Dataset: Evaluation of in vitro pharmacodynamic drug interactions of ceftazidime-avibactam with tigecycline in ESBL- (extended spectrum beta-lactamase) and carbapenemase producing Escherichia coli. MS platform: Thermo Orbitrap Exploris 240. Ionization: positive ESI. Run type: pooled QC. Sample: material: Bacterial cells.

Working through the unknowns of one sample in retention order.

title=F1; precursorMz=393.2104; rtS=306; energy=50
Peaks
393.2125, 5977 <C17H30N4NaO5+ (precursor)> / 294.1423, 10000 <C12H21N3NaO4+ loss of C5H9NO> / 282.8969, 825 / 227.7740, 757 / 198.0168, 734 / 195.0742, 4214 <C7H12N2NaO3+> / 135.1740, 735 / 132.0529, 714 <C5H7N3Na+> / 94.0135, 683 <CH4NO4+> / 66.9239, 707
Best ion formula, uncertain: C17H30N4NaO5+.

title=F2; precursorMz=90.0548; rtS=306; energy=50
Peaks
90.0548, 531 <C3H8NO2+ (precursor)> / 44.0494, 10000 <C2H6N+ loss of CH2O2>
Likely formula C3H7NO2 ([M+H]+, ion C3H8NO2+). This scan alone may not settle the call.
Chance of each structure for C3H7NO2 [M+H]+: 0.31 Alanine, CC(N)C(=O)O; 0.04 Sarcosine, CNCC(=O)O; 0.65 not listed

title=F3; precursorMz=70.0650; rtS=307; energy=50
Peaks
70.0651, 10000 <C4H8N+ (precursor)> / 48.9366, 75 / 43.0540, 103 <C3H7+ loss of HCN> / 41.0385, 87 <C3H5+ loss of CH3N>
Ion formula C4H8N+; adduct and structure open.

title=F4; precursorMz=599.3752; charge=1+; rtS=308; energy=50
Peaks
127.0860, 2620 <C6H11N2O+> / 120.0807, 2139 <C8H10N+> / 89.9992, 1581 / 70.0648, 10000 <C4H8N+>
Best ion formula, uncertain: C28H51N6O8+. This scan alone may not settle the call.

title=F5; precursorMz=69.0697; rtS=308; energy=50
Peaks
69.0699, 1913 <C5H9+ (precursor)> / 54.7162, 454 / 53.6313, 448 / 50.8440, 404 / 50.2509, 431 / 50.2136, 435 / 41.0385, 10000 <C3H5+ loss of C2H4>
Ion formula C5H9+; adduct and structure open. This scan alone may not settle the call.

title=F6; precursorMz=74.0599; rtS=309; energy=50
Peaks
74.0600, 10000 <C3H8NO+ (precursor)> / 57.0334, 4075 <C3H5O+ loss of NH3> / 56.0494, 7983 <C3H6N+ loss of H2O>
Likely formula C3H7NO ([M+H]+, ion C3H8NO+).
Chance of each structure for C3H7NO [M+H]+: 0.16 Aminoacetone, CC(=O)CN; 0.84 not listed

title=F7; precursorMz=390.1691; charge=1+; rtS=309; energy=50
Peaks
326.1731, 1182 / 273.7805, 563 / 225.1237, 610 <C11H17N2O3+> / 197.1283, 3567 <C10H17N2O2+> / 166.0532, 7632 <C5H12NO3S+> / 149.0271, 2566 <C5H9O3S+> / 129.0661, 1927 <C5H9N2O2+> / 120.0814, 671 <C8H10N+> / 103.0179, 554 / 102.0548, 2028 <C4H8NO2+>
86.0964, 8472 <C5H12N+> / 84.0443, 5342 <C4H6NO+> / 75.0262, 4407 / 74.0235, 10000 <C2H4NO2+> / 69.0699, 900 <C5H9+> / 56.0494, 6958 <C3H6N+>
Likely formula C16H27N3O6S ([M+H]+, ion C16H28N3O6S+). Likely class: Polypeptides.
Chance of each structure for C16H27N3O6S [M+H]+: 0.11 CCC(C)C(NC(=O)C1CCC(=O)N1)C(=O)NC(CCS(C)=O)C(=O)O (in silico); 0.03 CC(C)CC(NC(=O)C1CCC(=O)N1)C(=O)NC(CCS(C)=O)C(=O)O (in silico); 0.86 not listed

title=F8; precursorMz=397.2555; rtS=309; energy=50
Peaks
254.1611, 2452 <C11H20N5O2+> / 195.1125, 2703 <C10H15N2O2+> / 167.1181, 395 / 144.1018, 10000 <C7H14NO2+> / 98.0603, 338 / 70.0652, 1080 <C4H8N+> / 58.0650, 305
Best ion formula, uncertain: C18H33N6O4+.

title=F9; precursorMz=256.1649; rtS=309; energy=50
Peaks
256.1684, 4194 <C12H22N3O3+ (precursor)> / 239.1480, 349 / 197.1161, 10000 <C11H17O3+ loss of CH5N3> / 196.1356, 484 / 196.1157, 2676 / 194.1272, 320 / 169.1364, 2352 / 168.1211, 835 / 167.1180, 458 <C9H15N2O+ loss of C3H7NO2> / 152.1073, 814 <C9H14NO+>
127.0872, 498 <C6H11N2O+> / 127.0762, 765 <C7H11O2+> / 126.0743, 1031 / 125.0711, 1142 <C6H9N2O+> / 124.1122, 617 <C8H14N+> / 100.0650, 462 / 99.0915, 343 / 99.0629, 884 / 98.0599, 3696 <C5H8NO+> / 85.0396, 316
72.0808, 773 <C4H10N+> / 71.0685, 833 / 71.0491, 547 <C4H7O+> / 70.0650, 2534 <C4H8N+> / 60.0556, 496
Ion formula C12H22N3O3+; adduct and structure open. Likely class: Carboxylic acids and derivatives. This scan alone may not settle the call. The spectrum may be mixed.

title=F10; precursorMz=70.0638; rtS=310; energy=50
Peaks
70.0650, 10000 <C4H8N+ (precursor)> / 68.0968, 86 / 68.0492, 114 / 43.0542, 180 <C3H7+ loss of HCN> / 41.0386, 115 <C3H5+ loss of CH3N>
Best ion formula, uncertain: C4H8N+.

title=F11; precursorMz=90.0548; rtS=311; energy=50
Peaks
90.0552, 451 <C3H8NO2+ (precursor)> / 44.0494, 10000 <C2H6N+ loss of CH2O2>
Likely formula C3H7NO2 ([M+H]+, ion C3H8NO2+). This scan alone may not settle the call.
Chance of each structure for C3H7NO2 [M+H]+: 0.39 Alanine, CC(N)C(=O)O; 0.61 not listed

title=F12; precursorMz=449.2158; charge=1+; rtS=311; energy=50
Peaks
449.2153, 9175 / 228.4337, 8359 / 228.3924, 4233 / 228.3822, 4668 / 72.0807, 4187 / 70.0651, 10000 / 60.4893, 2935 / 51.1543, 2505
Ion formula C20H34KN4O5+; adduct and structure open. This ion alone may not settle the call.

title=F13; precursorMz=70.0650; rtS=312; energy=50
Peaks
70.0650, 10000 <C4H8N+ (precursor)> / 43.0541, 167 <C3H7+ loss of HCN> / 42.0418, 99
Ion formula C4H8N+; adduct and structure open.

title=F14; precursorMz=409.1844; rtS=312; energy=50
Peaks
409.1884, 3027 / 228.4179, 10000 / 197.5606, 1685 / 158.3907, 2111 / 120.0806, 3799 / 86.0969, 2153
Ion formula C17H30KN4O5+; adduct and structure open. This ion alone may not settle the call. Some main peaks are unassigned, so the spectrum may be mixed.

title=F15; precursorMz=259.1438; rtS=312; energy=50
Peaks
259.1443, 3311 <C15H19N2O2+ (precursor)> / 231.1492, 1675 <C14H19N2O+ loss of CO> / 214.1226, 308 / 203.0815, 580 <C11H11N2O2+ loss of C4H8> / 195.1126, 627 <C10H15N2O2+ loss of C5H4> / 195.0771, 301 / 186.1272, 1119 <C13H16N+ loss of C2H3NO2> / 175.0865, 2942 <C10H11N2O+ loss of C5H8O> / 147.0920, 609 <C9H11N2+> / 130.0651, 1108 <C9H8N+>
120.0807, 6548 <C8H10N+> / 119.0735, 447 / 113.0342, 1107 <C4H5N2O2+> / 112.0759, 1633 <C6H10NO+> / 91.0541, 10000 <C7H7+> / 85.0395, 421 <C3H5N2O+> / 84.0807, 5298 <C5H10N+> / 84.0444, 450 <C4H6NO+> / 67.0541, 818 <C5H7+>
Likely formula C15H18N2O2 ([M+H]+, ion C15H19N2O2+).

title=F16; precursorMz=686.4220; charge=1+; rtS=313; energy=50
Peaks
660.1649, 611 / 612.9158, 657 / 276.1711, 1615 <C15H22N3O2+> / 259.1448, 1311 <C15H19N2O2+> / 213.1230, 10000 <C10H17N2O3+> / 190.2084, 610 / 120.0805, 709 <C8H10N+> / 116.0706, 1882 <C5H10NO2+> / 91.0540, 915 <C7H7+> / 72.0807, 1871 <C4H10N+>
Best ion formula, uncertain: C35H56N7O7+.

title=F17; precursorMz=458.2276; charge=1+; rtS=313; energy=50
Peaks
249.1607, 1415 / 175.8741, 448 / 155.0817, 674 <C7H11N2O2+> / 136.0756, 10000 <C8H10NO+> / 127.0870, 1008 <C6H11N2O+> / 119.0492, 1279 <C8H7O+> / 104.0537, 533 / 91.0543, 1227 <C7H7+> / 86.0963, 4673 <C5H12N+> / 73.0622, 429
72.0807, 721 <C4H10N+> / 70.0651, 4160 <C4H8N+> / 65.9939, 355
Likely formula C24H31N3O6 ([M+H]+, ion C24H32N3O6+).
Chance of each structure for C24H31N3O6 [M+H]+: 0.06 Tyr-Tyr-Leu, CC(C)CC(NC(=O)C(Cc1ccc(O)cc1)NC(=O)C(N)Cc1ccc(O)cc1)C(=O)O; 0.04 Tyr-Leu-Tyr, CC(C)CC(NC(=O)C(N)Cc1ccc(O)cc1)C(=O)NC(Cc1ccc(O)cc1)C(=O)O; 0.03 Tyr-Tyr-Ile, CCC(C)C(NC(=O)C(Cc1ccc(O)cc1)NC(=O)C(N)Cc1ccc(O)cc1)C(=O)O; 0.87 not listed

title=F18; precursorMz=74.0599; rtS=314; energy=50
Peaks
74.0599, 10000 <C3H8NO+ (precursor)> / 57.0334, 3979 <C3H5O+ loss of NH3> / 56.0494, 7842 <C3H6N+ loss of H2O>
Likely formula C3H7NO ([M+H]+, ion C3H8NO+).
Chance of each structure for C3H7NO [M+H]+: 0.39 Aminoacetone, CC(=O)CN; 0.09 Propanamide, CCC(N)=O; 0.03 2-aminoprop-2-en-1-ol, C=C(N)CO; 0.49 not listed

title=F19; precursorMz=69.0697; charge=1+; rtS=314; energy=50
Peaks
69.0697, 1857 <C5H9+ (precursor)> / 41.0385, 10000 <C3H5+ loss of C2H4>
Best ion formula, uncertain: C5H9+.
